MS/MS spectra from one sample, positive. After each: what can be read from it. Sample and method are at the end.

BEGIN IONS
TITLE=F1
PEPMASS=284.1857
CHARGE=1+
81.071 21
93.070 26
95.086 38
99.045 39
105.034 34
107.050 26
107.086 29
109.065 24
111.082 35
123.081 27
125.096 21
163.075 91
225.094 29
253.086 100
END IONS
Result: Ion C15H26NO4+, likely [M+NH4]+ of C15H22O4; structure open. Some main peaks are unassigned, so the spectrum may be mixed. Observed at 3.7 min.

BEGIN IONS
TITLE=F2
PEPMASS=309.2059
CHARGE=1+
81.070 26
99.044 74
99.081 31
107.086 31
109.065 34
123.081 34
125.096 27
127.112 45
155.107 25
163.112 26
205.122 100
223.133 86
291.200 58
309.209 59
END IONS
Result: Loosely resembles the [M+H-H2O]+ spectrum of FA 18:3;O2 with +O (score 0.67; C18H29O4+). Formula candidates: C18H29O4+, score 0.68. Assuming C18H29O4+: peaks explained: 223.133 C13H19O3+, 205.122 C13H17O2+, 163.112 C11H15O+, 155.107 C9H15O2+, 127.112 C8H15O+, 109.065 C7H9O+, 107.086 C8H11+, 99.081 C6H11O+, 99.044 C5H7O2+, 81.070 C6H9+. Observed at 3.7 min.

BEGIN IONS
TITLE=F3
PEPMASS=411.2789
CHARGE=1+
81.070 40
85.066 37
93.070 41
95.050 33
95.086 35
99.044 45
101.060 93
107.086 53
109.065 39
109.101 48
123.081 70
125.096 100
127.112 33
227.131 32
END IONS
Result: By mass alone: 127.112 C8H15O+, 109.101 C8H13+, 109.065 C7H9O+, 107.086 C8H11+, 101.060 C5H9O2+, 99.044 C5H7O2+, 95.086 C7H11+, 95.050 C6H7O+, 93.070 C7H9+, 81.070 C6H9+. Observed at 3.7 min.

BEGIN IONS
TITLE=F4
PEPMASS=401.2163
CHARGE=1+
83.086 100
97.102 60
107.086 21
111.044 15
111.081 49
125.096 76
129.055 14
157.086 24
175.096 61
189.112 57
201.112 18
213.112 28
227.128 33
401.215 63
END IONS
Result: Ion formula probably C20H33O8+. Estimated probability 0.70. Observed at 3.8 min.
Peaks: 83.086 = C6H11+ | 97.102 = C7H13+ | 107.086 = C8H11+ | 111.044 = C6H7O2+ | 111.081 = C7H11O+ | 129.055 = C6H9O3+ | 157.086 = C8H13O3+ | 175.096 = C8H15O4+ | 189.112 = C9H17O4+ | 201.112 = C10H17O4+ | 213.112 = C11H17O4+ (loss of C9H16O4) | 227.128 = C12H19O4+ (loss of C8H14O4) | 401.215 = precursor

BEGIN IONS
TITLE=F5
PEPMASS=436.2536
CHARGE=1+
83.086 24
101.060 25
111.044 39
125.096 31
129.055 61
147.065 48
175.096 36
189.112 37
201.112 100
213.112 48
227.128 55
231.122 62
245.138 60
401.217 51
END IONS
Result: Ion formula probably C20H38NO9+. Observed at 3.8 min.
Peaks: 83.086 = C6H11+ | 101.060 = C5H9O2+ | 111.044 = C6H7O2+ | 129.055 = C6H9O3+ | 147.065 = C6H11O4+ | 175.096 = C8H15O4+ | 189.112 = C9H17O4+ | 201.112 = C10H17O4+ | 213.112 = C11H17O4+ | 227.128 = C12H19O4+ | 231.122 = C11H19O5+ | 245.138 = C12H21O5+ (loss of C8H17NO4) | 401.217 = C20H33O8+ (loss of H2O + NH3)

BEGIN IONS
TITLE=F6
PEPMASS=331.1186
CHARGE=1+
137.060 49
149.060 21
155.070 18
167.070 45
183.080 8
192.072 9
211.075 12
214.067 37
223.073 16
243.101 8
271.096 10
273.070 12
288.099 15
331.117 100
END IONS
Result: Ion C18H19O6+, likely [M+H]+ of C18H18O6; structure open. Estimated probability 0.77. Observed at 3.8 min.
Peaks: 137.060 = C8H9O2+ (loss of C10H10O4) | 149.060 = C9H9O2+ (loss of C9H10O4) | 155.070 = C8H11O3+ (loss of C10H8O3) | 167.070 = C9H11O3+ (loss of C9H8O3) | 183.080 = C13H11O+ (loss of C5H8O5) | 211.075 = C14H11O2+ (loss of C4H8O4) | 243.101 = C15H15O3+ (loss of C3H4O3) | 271.096 = C16H15O4+ (loss of C2H4O2) | 288.099 = C16H16O5+• | 331.117 = precursor

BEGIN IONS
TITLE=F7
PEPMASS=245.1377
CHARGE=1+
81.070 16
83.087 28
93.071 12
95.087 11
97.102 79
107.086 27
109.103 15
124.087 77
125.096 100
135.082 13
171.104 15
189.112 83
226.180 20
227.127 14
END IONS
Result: Formula candidates: C12H21O5+, score 0.71. The first would be C12H20O5 as [M+H]+. Assuming C12H21O5+: fragments: 227.127 C12H19O4+, 189.112 C9H17O4+, 107.086 C8H11+, 97.102 C7H13+, 93.071 C7H9+, 81.070 C6H9+. Losses from the precursor: H2O to 227.127. Observed at 3.8 min.

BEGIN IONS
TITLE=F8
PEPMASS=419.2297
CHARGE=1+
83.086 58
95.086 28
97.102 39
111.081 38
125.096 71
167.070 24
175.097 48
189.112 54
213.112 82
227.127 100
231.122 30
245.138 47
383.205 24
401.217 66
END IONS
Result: Ion formula probably C20H35O9+. Observed at 3.9 min.
Peaks: 83.086 = C6H11+ | 95.086 = C7H11+ | 97.102 = C7H13+ | 111.081 = C7H11O+ | 167.070 = C9H11O3+ | 175.097 = C8H15O4+ | 189.112 = C9H17O4+ | 213.112 = C11H17O4+ | 227.127 = C12H19O4+ (loss of C8H16O5) | 231.122 = C11H19O5+ (loss of C9H16O4) | 245.138 = C12H21O5+ (loss of C8H14O4) | 383.205 = C20H31O7+ (loss of 2 H2O) | 401.217 = C20H33O8+ (loss of H2O)

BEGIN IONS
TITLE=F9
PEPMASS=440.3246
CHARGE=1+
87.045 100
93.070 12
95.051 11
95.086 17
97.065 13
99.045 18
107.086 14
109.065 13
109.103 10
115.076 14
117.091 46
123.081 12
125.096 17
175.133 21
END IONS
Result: By mass alone: 117.091 C6H13O2+, 115.076 C6H11O2+, 109.065 C7H9O+, 107.086 C8H11+, 99.045 C5H7O2+, 97.065 C6H9O+, 95.086 C7H11+, 93.070 C7H9+, 87.045 C4H7O2+. Observed at 3.9 min.

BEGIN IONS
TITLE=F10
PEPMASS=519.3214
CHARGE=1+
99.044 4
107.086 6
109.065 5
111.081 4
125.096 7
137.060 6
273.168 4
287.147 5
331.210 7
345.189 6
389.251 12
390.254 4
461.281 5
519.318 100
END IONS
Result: Formula candidates: C24H47N4O6S+, score 0.13. By mass alone: 111.081 C7H11O+, 109.065 C7H9O+, 107.086 C8H11+, 99.044 C5H7O2+. Observed at 3.9 min.

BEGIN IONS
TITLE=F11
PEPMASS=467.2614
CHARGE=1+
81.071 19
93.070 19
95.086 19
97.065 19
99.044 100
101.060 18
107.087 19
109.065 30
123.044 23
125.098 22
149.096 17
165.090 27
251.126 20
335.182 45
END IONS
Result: By mass alone: 149.096 C10H13O+, 123.044 C7H7O2+, 109.065 C7H9O+, 101.060 C5H9O2+, 99.044 C5H7O2+, 97.065 C6H9O+, 95.086 C7H11+, 93.070 C7H9+. Observed at 3.9 min.

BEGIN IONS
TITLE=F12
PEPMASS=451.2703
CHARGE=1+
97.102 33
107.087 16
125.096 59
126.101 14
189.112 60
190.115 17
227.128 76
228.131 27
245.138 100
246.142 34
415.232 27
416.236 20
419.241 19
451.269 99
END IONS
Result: By mass alone: 97.102 C7H13+. Observed at 4.0 min.

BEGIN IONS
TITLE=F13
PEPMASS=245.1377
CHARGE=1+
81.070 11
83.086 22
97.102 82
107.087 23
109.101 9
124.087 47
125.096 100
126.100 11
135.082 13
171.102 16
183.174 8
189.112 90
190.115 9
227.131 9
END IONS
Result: Formula candidates: C12H21O5+, score 0.83. The first would be C12H20O5 as [M+H]+. Assuming C12H21O5+: peaks explained: 189.112 C9H17O4+, 171.102 C9H15O3+, 109.101 C8H13+, 97.102 C7H13+, 83.086 C6H11+, 81.070 C6H9+. Losses from the precursor: C6H10O5 to 83.086. Observed at 4.0 min.

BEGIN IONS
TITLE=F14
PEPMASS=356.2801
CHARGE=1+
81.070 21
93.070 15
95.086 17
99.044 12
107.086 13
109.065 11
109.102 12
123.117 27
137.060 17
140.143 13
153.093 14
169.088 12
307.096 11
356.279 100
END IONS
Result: Ion formula probably C20H38NO4+. This scan alone may not settle the call. Estimated probability 0.89. Observed at 4.0 min.
Peaks: 81.070 = C6H9+ | 93.070 = C7H9+ | 95.086 = C7H11+ | 99.044 = C5H7O2+ | 107.086 = C8H11+ | 109.065 = C7H9O+ | 109.102 = C8H13+ | 123.117 = C9H15+ | 137.060 = C8H9O2+ | 356.279 = precursor

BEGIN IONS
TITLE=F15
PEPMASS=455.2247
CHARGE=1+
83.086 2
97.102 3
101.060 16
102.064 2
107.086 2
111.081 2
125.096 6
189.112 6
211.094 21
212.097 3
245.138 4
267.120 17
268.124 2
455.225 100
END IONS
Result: Ion formula probably C21H36NaO9+. Observed at 4.0 min.
Peaks: 83.086 = C6H11+ | 97.102 = C7H13+ | 101.060 = C5H9O2+ | 107.086 = C8H11+ | 111.081 = C7H11O+ | 189.112 = C9H17O4+ | 211.094 = C9H16NaO4+ | 245.138 = C12H21O5+ | 267.120 = C12H20NaO5+ (loss of C9H16O4) | 455.225 = precursor

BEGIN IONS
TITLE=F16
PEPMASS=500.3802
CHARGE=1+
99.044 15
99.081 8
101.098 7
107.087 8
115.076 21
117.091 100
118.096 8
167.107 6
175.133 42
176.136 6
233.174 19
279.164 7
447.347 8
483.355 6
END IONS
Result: [M+NH4]+ of C24H50O9, probably PPG (8), CC(O)COC(C)COC(C)COC(C)COC(C)COC(C)COC(C)COC(C)CO. Estimated probability 0.72. Observed at 4.0 min.
Candidates for C24H50O9 [M+NH4]+, with the chance of each: PPG (8), CC(O)COC(C)COC(C)COC(C)COC(C)COC(C)COC(C)COC(C)CO 0.72 | OCCCOCCCOCCCOCCCOCCCOCCCOCCCOCCCO 0.05 | CC(O)COC(C)COC(C)COC(C)COCC(C)OCC(C)OCC(C)OCC(C)O 0.04 | none of these 0.19
Peaks: 99.044 = C5H7O2+ | 99.081 = C6H11O+ | 115.076 = C6H11O2+ | 117.091 = C6H13O2+ | 167.107 = C10H15O2+ | 175.133 = C9H19O3+ | 233.174 = C12H25O4+

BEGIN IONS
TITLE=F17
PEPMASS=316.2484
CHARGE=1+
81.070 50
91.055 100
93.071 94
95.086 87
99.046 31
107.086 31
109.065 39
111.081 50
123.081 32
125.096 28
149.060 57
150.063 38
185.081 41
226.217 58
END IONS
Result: Ion formula probably C17H34NO4+. Observed at 4.0 min.

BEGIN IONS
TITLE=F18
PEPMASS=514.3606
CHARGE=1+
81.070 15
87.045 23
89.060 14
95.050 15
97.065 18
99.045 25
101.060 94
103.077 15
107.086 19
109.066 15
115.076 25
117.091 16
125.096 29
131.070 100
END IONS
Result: Ion C24H52NO10+, likely [M+NH4]+ of C24H48O10; structure open. This scan alone may not settle the call. Estimated probability 0.71. Observed at 4.0 min.
Candidates for C24H48O10 [M+NH4]+, with the chance of each: CC(O)COC(C)COC(C)COC(C)COC(C)COC(C)COC(C)COC(C)C(=O)O (in silico) 0.09 | CC(O)COC(C)COC(C)COC(C)C(=O)OC(C)COC(C)COC(C)COC(C)CO 0.05 | CC(O)COC(C)COC(C)COC(C)COC(C)COC(C)COC(C)COCCC(=O)O 0.04 | none of these 0.82
Peaks: 81.070 = C6H9+ | 87.045 = C4H7O2+ | 89.060 = C4H9O2+ | 95.050 = C6H7O+ | 97.065 = C6H9O+ | 99.045 = C5H7O2+ | 101.060 = C5H9O2+ | 107.086 = C8H11+ | 115.076 = C6H11O2+ | 117.091 = C6H13O2+ | 131.070 = C6H11O3+

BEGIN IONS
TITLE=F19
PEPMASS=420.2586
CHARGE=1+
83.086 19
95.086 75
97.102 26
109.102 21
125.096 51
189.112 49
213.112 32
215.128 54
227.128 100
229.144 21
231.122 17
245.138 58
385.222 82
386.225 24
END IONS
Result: Ion formula probably C20H38NO8+. Observed at 4.1 min.
Peaks: 83.086 = C6H11+ | 95.086 = C7H11+ | 97.102 = C7H13+ | 109.102 = C8H13+ | 189.112 = C9H17O4+ | 213.112 = C11H17O4+ | 215.128 = C11H19O4+ | 227.128 = C12H19O4+ (loss of C8H19NO4) | 229.144 = C12H21O4+ (loss of C8H17NO4) | 231.122 = C11H19O5+ (loss of C9H19NO3) | 245.138 = C12H21O5+ (loss of C8H17NO3) | 385.222 = C20H33O7+ (loss of H2O + NH3)

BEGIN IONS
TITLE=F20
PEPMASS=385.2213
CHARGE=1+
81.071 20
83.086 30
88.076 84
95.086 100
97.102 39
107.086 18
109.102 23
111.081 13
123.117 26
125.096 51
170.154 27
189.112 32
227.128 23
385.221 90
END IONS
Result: By mass alone: 170.154 C10H20NO+, 123.117 C9H15+, 111.081 C7H11O+, 109.102 C8H13+, 107.086 C8H11+, 97.102 C7H13+, 95.086 C7H11+, 88.076 C4H10NO+, 83.086 C6H11+, 81.071 C6H9+. Observed at 4.1 min.

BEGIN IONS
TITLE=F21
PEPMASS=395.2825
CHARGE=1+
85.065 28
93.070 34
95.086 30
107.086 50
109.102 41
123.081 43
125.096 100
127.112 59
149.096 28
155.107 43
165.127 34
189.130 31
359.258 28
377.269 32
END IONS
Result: Formula candidates: C20H43O5S+, score 0.16; C22H40N2O2P+, score 0.10. By mass alone: 155.107 C9H15O2+, 127.112 C8H15O+, 109.102 C8H13+, 107.086 C8H11+, 95.086 C7H11+, 93.070 C7H9+, 85.065 C5H9O+. Observed at 4.1 min.

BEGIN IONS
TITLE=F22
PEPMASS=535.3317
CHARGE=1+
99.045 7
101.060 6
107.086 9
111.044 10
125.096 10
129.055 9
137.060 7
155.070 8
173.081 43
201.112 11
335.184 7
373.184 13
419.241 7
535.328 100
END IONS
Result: Formula candidates: C28H47N4O4S+, score 0.31. By mass alone: 155.070 C8H11O3+, 129.055 C6H9O3+, 111.044 C6H7O2+, 107.086 C8H11+, 101.060 C5H9O2+, 99.045 C5H7O2+. Observed at 4.1 min.

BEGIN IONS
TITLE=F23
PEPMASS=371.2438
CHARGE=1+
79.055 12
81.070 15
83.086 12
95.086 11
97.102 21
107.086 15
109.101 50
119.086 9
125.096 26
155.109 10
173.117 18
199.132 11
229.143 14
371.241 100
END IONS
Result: Ion formula probably C20H35O6+. This scan alone may not settle the call. Estimated probability 0.61. Observed at 4.1 min.
Peaks: 79.055 = C6H7+ | 81.070 = C6H9+ | 83.086 = C6H11+ | 95.086 = C7H11+ | 97.102 = C7H13+ | 107.086 = C8H11+ | 109.101 = C8H13+ | 119.086 = C9H11+ | 173.117 = C9H17O3+ (loss of C11H18O3) | 199.132 = C11H19O3+ (loss of C9H16O3) | 229.143 = C12H21O4+ (loss of C8H14O2) | 371.241 = precursor

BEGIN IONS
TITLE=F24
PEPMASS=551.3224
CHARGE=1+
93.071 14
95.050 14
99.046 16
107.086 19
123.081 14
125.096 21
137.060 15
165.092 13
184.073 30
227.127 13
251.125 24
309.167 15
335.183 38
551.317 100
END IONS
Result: By mass alone: 107.086 C8H11+, 95.050 C6H7O+. Observed at 4.1 min.

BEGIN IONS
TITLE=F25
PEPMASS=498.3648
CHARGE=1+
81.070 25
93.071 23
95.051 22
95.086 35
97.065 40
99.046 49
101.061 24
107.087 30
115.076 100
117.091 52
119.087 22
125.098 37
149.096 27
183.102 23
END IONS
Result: Ion formula probably C24H52NO9+. This scan alone may not settle the call. Observed at 4.1 min.

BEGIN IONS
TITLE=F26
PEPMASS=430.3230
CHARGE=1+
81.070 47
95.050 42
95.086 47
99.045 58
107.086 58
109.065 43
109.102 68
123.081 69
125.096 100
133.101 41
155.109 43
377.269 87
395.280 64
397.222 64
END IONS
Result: By mass alone: 133.101 C10H13+, 109.102 C8H13+, 109.065 C7H9O+, 107.086 C8H11+, 99.045 C5H7O2+, 95.086 C7H11+, 95.050 C6H7O+, 81.070 C6H9+. Observed at 4.1 min.

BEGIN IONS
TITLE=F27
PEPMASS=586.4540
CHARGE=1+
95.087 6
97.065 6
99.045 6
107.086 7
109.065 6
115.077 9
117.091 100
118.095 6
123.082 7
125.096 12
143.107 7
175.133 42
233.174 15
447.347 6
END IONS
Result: Ion C29H64NO10+, likely [M+NH4]+ of C29H60O10; structure open. Likely class: Organooxygen compounds. This scan alone may not settle the call. Estimated probability 0.77. Observed at 4.2 min.
Candidates for C29H60O10 [M+NH4]+, with the chance of each: CCOCC(C)OCC(C)OCC(C)OCC(C)OCC(C)OCC(C)OCC(C)OCC(C)OCC(C)O 0.28 | CCOC(C)COC(C)COC(C)COC(C)COC(C)COC(C)COC(C)COC(C)COC(C)CO 0.22 | none of these 0.50
Peaks: 97.065 = C6H9O+ | 99.045 = C5H7O2+ | 107.086 = C8H11+ | 109.065 = C7H9O+ | 117.091 = C6H13O2+ | 143.107 = C8H15O2+ | 175.133 = C9H19O3+ | 233.174 = C12H25O4+

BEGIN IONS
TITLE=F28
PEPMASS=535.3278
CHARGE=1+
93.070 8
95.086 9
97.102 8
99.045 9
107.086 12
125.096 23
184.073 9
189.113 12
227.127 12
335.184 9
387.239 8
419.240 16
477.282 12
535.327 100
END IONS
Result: By mass alone: 107.086 C8H11+, 99.045 C5H7O2+, 97.102 C7H13+, 95.086 C7H11+, 93.070 C7H9+. Observed at 4.2 min.

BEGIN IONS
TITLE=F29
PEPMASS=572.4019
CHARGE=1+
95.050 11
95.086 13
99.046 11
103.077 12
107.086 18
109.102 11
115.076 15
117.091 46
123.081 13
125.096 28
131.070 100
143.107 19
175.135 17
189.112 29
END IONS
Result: Ion C27H58NO11+, likely [M+NH4]+ of C27H54O11; structure open. This scan alone may not settle the call. Estimated probability 0.78. Observed at 4.2 min.
Candidates for C27H54O11 [M+NH4]+, with the chance of each: CC(O)COC(C)COC(C)COC(C)COC(C)COC(C)COC(C)COC(C)COC(C)C(=O)O (in silico) 0.15 | CC(O)COC(C)COC(C)COC(C)C(=O)OC(C)COC(C)COC(C)COC(C)COC(C)CO 0.05 | CC(O)COC(C)COC(C)COC(C)COC(C)COC(C)COC(C)COC(C)COCCC(=O)O 0.03 | none of these 0.77
Peaks: 95.050 = C6H7O+ | 95.086 = C7H11+ | 107.086 = C8H11+ | 109.102 = C8H13+ | 115.076 = C6H11O2+ | 117.091 = C6H13O2+ | 131.070 = C6H11O3+ | 143.107 = C8H15O2+ | 175.135 = C12H17N+• | 189.112 = C9H17O4+

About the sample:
Listed for the study as a whole: Homo sapiens, environmental samples
Acquired on: Orbitrap (Q-Exactive)
Preparation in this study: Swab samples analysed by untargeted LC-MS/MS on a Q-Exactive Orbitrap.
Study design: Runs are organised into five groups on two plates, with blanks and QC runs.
Material: swab
Repository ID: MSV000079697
